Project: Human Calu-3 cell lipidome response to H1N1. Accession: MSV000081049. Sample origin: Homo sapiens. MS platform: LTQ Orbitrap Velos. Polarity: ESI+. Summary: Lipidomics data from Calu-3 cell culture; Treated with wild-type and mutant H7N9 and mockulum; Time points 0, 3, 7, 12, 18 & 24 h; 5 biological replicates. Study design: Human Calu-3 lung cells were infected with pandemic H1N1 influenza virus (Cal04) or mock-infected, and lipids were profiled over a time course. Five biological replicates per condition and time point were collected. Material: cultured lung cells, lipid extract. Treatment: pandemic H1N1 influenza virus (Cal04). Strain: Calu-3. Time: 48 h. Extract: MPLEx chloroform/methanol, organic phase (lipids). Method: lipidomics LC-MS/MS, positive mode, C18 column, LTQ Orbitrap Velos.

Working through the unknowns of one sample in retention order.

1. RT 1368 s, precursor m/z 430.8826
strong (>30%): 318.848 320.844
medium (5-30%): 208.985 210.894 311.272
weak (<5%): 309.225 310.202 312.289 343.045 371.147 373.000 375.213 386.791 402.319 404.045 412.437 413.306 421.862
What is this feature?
Reads as inorganic or metal-containing ion. This scan alone may not settle the call. Confidence 0.78.

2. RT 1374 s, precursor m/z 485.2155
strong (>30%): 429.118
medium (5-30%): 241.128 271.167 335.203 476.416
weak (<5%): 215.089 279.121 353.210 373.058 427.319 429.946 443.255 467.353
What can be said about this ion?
Ion formula probably C25H34NaO8+. This scan alone may not settle the call. Much of the strong signal is not assigned to this ion.

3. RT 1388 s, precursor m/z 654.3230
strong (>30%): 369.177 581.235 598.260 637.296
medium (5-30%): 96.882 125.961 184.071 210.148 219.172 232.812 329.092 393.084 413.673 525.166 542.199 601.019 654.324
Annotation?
Candidate ion formulas, none certain: C31H48N3O12+ (score 0.33, explains 74%). Precursor loses NH3 to 637.296, C4H8 to 598.260.

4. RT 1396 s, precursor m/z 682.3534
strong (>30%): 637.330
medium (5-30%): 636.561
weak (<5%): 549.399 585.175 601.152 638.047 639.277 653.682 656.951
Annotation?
Candidate ion formulas, none certain: C45H48NO5+ (score 0.29, explains 44%). Precursor loses CH3NO to 637.330.

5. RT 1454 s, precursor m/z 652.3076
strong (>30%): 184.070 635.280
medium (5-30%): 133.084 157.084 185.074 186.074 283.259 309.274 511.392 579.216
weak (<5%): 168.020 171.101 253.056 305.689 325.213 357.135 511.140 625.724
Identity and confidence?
Precursor loses NH3 to 635.280.

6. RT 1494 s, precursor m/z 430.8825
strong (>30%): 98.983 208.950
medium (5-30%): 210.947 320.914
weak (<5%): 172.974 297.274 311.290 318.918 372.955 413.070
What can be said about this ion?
Reads as inorganic or metal-containing ion. Confidence 0.80.

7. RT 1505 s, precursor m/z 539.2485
strong (>30%): 107.048 [C5H8NaO+] 159.078 [C9H12NaO+]
medium (5-30%): 131.084 175.013 231.075
weak (<5%): 117.068 121.063 129.068 131.047 133.063 [C7H10NaO+] 141.068 144.055 145.063 147.078 184.071 253.119 283.259 284.262
Annotation?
Likely Siponimod, CCc1cc(C(C)=NOCc2ccc(C3CCCCC3)c(C(F)(F)F)c2)ccc1CN1CC(C(=O)O)C1 (C29H35F3N2O3, [M+Na]+). Class: Benzene and substituted derivatives. This scan alone may not settle the call. Confidence 0.88.
Possible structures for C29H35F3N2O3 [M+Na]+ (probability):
- Siponimod, CCc1cc(C(C)=NOCc2ccc(C3CCCCC3)c(C(F)(F)F)c2)ccc1CN1CC(C(=O)O)C1: 0.88
- not listed: 0.12

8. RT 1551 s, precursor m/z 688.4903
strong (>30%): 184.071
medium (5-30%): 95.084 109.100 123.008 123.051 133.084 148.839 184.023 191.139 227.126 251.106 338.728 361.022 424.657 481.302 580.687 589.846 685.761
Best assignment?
Ion formula probably C37H71NO8P+.

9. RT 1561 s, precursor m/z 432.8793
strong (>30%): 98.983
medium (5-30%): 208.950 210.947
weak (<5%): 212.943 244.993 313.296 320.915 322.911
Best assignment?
Reads as inorganic or metal-containing ion. Confidence 0.80.

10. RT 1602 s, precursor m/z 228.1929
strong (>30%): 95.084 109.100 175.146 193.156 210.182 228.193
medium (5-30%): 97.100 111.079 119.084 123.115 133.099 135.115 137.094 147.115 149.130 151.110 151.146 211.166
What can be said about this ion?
Precursor loses NH3 to 211.166, H2O to 210.182, H2O + NH3 to 193.156.

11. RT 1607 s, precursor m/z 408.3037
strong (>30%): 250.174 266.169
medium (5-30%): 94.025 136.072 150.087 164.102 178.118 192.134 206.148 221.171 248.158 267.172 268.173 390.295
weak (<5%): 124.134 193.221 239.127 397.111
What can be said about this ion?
Candidate ion formulas, none certain: C23H42N3OS+ (score 0.19, explains 39%).

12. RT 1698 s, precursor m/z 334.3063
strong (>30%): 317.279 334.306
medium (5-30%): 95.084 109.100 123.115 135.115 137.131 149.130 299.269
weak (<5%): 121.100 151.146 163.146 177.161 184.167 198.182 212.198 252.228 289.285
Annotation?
Candidate ion formulas, none certain: C17H40N3O3+ (score 0.31, explains 30%). Precursor loses NH3 to 317.279, H2O + NH3 to 299.269.

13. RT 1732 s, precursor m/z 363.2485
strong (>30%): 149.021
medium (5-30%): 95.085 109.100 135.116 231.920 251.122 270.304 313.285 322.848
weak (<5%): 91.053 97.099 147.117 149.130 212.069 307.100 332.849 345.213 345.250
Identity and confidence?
Low-mass fragments fit 135.116 C10H15+, 95.085 C7H11+.

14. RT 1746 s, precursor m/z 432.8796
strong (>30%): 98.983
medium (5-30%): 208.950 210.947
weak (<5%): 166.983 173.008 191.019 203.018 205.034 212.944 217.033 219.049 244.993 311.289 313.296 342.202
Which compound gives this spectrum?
Reads as inorganic or metal-containing ion. Confidence 0.80.

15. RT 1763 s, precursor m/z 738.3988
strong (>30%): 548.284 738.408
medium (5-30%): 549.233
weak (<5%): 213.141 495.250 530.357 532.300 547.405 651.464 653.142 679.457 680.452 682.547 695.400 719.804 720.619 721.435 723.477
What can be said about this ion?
Candidate ion formulas, none certain: C38H61NO11P+ (score 0.11, explains 60%).

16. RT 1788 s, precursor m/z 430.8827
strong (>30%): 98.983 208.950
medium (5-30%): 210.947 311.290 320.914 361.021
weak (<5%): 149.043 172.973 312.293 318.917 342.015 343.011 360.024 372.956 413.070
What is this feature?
Reads as inorganic or metal-containing ion. Confidence 0.80.

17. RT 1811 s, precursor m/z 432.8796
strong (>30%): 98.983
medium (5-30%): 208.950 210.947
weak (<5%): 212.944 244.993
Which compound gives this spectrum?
Reads as inorganic or metal-containing ion. Confidence 0.80.

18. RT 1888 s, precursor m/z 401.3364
strong (>30%): 383.328 [C22H43N2O3+ (loss of H2O)]
medium (5-30%): 257.173 365.330
weak (<5%): 149.074 177.077 203.111 207.194 217.124 231.254 239.116 253.242 259.275 271.166 287.262 311.293 312.347 325.282 327.312
Which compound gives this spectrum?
Ion formula probably C22H45N2O4+. This scan alone may not settle the call. Confidence 0.72.

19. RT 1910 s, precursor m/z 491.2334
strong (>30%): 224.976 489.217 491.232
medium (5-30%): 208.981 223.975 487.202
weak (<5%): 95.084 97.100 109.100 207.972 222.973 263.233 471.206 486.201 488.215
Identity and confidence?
Ion formula probably C32H31N2O3+. This scan alone may not settle the call. Much of the strong signal is not assigned to this ion.

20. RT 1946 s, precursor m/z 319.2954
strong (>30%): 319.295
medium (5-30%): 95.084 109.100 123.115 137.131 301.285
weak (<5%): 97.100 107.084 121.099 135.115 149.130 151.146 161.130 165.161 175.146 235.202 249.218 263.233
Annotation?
Precursor loses H2O to 301.285, C4H8 to 263.233.

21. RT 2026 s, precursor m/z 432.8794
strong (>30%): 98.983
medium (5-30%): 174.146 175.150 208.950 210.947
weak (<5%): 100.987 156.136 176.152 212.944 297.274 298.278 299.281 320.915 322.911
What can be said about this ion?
Reads as inorganic or metal-containing ion. Confidence 0.80.

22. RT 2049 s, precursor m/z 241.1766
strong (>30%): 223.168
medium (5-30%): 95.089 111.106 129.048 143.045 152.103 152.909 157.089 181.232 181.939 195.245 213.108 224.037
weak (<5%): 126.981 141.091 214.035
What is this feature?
Not annotated.

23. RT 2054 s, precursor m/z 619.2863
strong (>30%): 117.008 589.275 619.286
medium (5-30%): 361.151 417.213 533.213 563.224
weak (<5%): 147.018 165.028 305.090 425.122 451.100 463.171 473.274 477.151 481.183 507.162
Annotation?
Candidate ion formulas, none certain: C31H43N2O11+ (score 0.17, explains 95%); C27H49NaO12P+ (score 0.10, explains 97%). Precursor loses CH2O to 589.275, C4H8 to 563.224.

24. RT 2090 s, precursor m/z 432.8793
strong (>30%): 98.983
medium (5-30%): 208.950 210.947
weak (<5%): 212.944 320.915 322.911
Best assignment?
Reads as inorganic or metal-containing ion. Confidence 0.80.

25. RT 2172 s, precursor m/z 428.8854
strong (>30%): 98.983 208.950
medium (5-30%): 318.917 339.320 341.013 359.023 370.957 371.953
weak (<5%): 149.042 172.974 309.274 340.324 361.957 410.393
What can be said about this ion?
Reads as inorganic or metal-containing ion. Confidence 0.80.
